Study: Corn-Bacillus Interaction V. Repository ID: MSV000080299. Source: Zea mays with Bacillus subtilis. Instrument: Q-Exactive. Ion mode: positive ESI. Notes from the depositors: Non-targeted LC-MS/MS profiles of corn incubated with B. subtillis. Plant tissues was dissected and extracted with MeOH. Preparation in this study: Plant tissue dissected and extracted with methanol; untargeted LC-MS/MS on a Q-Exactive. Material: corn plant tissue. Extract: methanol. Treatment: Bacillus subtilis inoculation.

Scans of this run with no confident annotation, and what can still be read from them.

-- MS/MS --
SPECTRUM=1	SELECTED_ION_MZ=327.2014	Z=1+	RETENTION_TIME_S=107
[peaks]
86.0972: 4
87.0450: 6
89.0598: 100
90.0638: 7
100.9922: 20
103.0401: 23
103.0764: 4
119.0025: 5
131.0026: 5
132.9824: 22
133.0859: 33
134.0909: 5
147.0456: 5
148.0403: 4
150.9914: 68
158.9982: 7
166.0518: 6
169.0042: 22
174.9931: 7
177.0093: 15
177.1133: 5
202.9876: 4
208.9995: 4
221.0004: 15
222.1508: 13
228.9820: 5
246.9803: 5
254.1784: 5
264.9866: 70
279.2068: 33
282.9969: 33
heptaethylene glycol, OCCOCCOCCOCCOCCOCCOCCO or a close isomer (C14H30O8, [M+H]+). Much of the strong signal is not assigned to this ion.

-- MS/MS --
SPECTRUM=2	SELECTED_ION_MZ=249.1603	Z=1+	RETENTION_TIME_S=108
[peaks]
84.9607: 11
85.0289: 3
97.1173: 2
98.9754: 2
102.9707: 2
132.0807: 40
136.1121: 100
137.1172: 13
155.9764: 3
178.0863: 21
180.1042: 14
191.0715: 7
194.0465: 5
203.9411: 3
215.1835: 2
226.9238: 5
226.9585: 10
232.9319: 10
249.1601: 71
Formula candidates: C14H21N2O2+ (score 0.13, explains 40%). Low-mass fragments fit 136.1121 C9H14N+, 132.0807 C9H10N+.

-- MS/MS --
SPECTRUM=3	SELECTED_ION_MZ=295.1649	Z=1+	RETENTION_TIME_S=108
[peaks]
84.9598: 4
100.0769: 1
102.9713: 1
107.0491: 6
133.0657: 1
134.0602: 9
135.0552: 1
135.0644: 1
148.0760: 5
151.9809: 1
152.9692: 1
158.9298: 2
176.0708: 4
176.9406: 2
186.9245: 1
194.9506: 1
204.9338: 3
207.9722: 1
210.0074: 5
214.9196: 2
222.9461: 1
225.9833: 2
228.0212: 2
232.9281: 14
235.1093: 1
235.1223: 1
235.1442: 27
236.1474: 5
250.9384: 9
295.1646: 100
[M+H]+ of C15H22N2O4; a weak lead is H-Tyr-Leu-OH, CC(C)CC(NC(=O)C(N)Cc1ccc(O)cc1)C(=O)O or something close to it. Class: Carboxylic acids and derivatives. A better scan would help confirm this.
Structure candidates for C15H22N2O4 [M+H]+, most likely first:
H-Tyr-Leu-OH, CC(C)CC(NC(=O)C(N)Cc1ccc(O)cc1)C(=O)O: 0.05
H-Tyr-Ile-OH, CCC(C)C(NC(=O)C(N)Cc1ccc(O)cc1)C(=O)O: 0.05
CCCCC(NC(=O)C(N)Cc1ccc(O)cc1)C(=O)O: 0.03
not listed: 0.87
Annotated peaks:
295.1646 C15H23N2O4+ (precursor)
235.1442 C13H19N2O2+ loss of C2H4O2
176.0708 C10H10NO2+
148.0760 C9H10NO+
134.0602 C8H8NO+
107.0491 C7H7O+

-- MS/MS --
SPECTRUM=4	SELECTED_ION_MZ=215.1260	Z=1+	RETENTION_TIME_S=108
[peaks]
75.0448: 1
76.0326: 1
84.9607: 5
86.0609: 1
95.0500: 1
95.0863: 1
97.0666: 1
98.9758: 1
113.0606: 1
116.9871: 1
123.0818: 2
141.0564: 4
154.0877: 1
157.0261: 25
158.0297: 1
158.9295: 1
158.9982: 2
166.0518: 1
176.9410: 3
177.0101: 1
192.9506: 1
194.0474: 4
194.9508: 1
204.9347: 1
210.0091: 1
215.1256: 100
Tentative composition C9H20NaO4+. Another ion of the same compound would help confirm this.

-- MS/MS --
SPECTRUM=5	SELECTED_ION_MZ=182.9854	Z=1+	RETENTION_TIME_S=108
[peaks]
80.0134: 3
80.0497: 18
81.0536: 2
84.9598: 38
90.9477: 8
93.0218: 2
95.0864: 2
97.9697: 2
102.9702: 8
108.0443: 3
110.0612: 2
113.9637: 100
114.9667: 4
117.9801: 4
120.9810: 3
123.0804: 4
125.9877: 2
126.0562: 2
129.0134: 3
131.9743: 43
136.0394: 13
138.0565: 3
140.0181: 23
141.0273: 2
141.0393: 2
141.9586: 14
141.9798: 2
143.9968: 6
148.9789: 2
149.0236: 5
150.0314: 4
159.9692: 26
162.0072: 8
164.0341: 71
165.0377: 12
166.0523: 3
Reads as inorganic or metal-containing ion.

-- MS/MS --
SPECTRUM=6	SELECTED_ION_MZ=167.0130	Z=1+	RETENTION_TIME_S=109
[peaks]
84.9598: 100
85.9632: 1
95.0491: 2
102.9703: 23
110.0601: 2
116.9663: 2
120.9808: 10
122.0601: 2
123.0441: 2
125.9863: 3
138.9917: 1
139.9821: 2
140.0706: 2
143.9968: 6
Reads as inorganic or metal-containing ion.

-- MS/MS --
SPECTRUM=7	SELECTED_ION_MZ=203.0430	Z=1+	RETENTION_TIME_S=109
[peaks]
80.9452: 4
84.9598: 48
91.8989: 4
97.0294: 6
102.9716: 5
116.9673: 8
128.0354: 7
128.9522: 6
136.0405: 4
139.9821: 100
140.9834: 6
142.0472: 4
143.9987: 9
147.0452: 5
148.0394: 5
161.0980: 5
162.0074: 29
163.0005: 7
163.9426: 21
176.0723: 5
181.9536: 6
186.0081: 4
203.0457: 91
Reads as inorganic or metal-containing ion.

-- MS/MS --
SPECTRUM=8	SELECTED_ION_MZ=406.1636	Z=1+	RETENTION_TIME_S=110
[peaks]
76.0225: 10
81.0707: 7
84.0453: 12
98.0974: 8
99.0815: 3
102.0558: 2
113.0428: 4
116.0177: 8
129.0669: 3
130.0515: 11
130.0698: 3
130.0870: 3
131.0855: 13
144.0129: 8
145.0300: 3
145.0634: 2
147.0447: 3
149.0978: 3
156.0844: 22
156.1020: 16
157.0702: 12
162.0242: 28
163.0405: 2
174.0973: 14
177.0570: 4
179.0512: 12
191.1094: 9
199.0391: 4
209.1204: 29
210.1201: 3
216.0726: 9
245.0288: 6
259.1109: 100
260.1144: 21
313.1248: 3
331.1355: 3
C16H28N3O7S+; most likely C16H27N3O7S as [M+H]+. No structure assigned. Class: Carboxylic acids and derivatives. A better scan would help confirm this.
Structure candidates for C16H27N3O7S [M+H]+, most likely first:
CCCC(CC=O)SCC(NC(=O)CCC(N)C(=O)O)C(=O)NCC(=O)O: 0.30
not listed: 0.70
Annotated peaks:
259.1109 C11H19N2O3S+
209.1204 C9H21O3S+
191.1094 C9H19O2S+
179.0512 C8H9N3S+•
162.0242 C8H6N2S+•
156.1020 C8H14NO2+
156.0844 C8H14NS+
144.0129 CH6NO7+
131.0855 C10H11+
130.0515 C8H6N2+•
113.0428 C6H9S+
98.0974 C6H12N+
84.0453 C4H6NO+
81.0707 C6H9+
76.0225 C2H6NS+
